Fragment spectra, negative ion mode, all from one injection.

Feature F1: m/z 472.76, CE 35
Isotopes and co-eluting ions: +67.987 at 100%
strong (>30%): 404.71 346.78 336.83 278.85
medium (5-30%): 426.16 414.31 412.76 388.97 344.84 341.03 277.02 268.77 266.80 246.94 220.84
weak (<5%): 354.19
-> Reads as inorganic or metal-containing ion. Retention 692 s.

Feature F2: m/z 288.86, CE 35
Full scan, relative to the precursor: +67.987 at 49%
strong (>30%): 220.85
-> Reads as inorganic or metal-containing ion. Retention 692 s.

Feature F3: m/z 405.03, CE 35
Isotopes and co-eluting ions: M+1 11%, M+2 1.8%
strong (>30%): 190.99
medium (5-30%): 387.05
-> Reads as inorganic or metal-containing ion. Retention 1124 s.

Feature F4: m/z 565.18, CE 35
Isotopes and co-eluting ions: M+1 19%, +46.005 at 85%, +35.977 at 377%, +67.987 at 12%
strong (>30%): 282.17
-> [2M-H]- of C10H13N5O5; a weak lead is Guanosine, Nc1nc2c(ncn2C2OC(CO)C(O)C2O)c(=O)[nH]1 or something close to it. This ion alone may not settle the call. Retention 1184 s.

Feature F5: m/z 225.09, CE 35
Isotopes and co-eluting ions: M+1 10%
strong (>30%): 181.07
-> Ion formula probably C10H13N2O4-. This scan alone may not settle the call. Retention 1677 s.

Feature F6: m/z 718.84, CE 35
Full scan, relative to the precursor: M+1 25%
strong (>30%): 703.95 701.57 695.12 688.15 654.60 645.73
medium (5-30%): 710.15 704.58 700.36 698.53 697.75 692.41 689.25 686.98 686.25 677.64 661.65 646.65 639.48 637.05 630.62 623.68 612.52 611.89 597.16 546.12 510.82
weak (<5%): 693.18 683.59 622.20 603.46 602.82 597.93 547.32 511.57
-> Reads as multiply charged ion. This ion alone may not settle the call. Retention 2491 s.

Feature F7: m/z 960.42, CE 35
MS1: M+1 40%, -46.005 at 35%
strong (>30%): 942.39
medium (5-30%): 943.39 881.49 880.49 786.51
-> Ion formula probably C44H58N13O10S-. This scan alone may not settle the call. Retention 2540 s.

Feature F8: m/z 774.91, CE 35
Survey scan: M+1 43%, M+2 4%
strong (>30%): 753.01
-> Reads as multiply charged ion. This ion alone may not settle the call. Retention 3034 s.

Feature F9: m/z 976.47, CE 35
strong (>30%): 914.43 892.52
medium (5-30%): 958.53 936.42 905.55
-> Reads as multiply charged ion. This ion alone may not settle the call. The spectrum may be mixed. Retention 3211 s.

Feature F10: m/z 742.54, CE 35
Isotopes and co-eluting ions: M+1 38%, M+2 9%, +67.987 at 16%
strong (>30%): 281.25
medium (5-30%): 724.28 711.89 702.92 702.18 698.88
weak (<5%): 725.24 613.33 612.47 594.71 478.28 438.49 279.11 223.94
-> Ion formula probably C41H77NO8P-. Retention 3608 s.

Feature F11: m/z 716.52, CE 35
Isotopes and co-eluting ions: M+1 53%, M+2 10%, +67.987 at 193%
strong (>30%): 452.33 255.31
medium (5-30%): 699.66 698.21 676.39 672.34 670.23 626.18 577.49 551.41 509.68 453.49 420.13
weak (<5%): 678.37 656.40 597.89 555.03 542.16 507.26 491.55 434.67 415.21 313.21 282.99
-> Ion formula probably C39H75NO8P-. This scan alone may not settle the call. Retention 3615 s.

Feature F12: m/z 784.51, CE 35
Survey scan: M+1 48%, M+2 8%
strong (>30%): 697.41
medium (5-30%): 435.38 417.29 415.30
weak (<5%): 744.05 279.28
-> A weak lead: PS 36:3, C42H76NO10P, [M-H]-. This scan alone may not settle the call. Retention 3625 s.

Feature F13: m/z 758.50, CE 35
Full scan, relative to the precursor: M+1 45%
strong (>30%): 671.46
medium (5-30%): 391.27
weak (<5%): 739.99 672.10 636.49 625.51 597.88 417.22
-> Ion formula probably C40H73NO10P-. Retention 3693 s.

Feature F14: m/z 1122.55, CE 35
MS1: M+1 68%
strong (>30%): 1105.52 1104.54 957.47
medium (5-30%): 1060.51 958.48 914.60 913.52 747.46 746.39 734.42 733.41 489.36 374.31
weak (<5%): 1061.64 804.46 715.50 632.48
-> Ion formula probably C54H72N15O12-. Retention 3755 s.

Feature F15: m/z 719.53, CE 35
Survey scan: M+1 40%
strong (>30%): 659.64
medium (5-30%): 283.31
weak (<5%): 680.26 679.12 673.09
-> Ion formula probably C38H76N2O8P-. Retention 3776 s.

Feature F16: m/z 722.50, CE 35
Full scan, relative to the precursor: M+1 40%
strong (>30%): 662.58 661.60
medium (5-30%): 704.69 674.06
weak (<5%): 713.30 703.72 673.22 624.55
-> Ion formula probably C37H73NO10P-. Retention 3819 s.

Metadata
Listed for the study as a whole: food metagenome, blank sample
Mass spectrometer: LTQ-FT (Thermo Fisher Scientific)
Run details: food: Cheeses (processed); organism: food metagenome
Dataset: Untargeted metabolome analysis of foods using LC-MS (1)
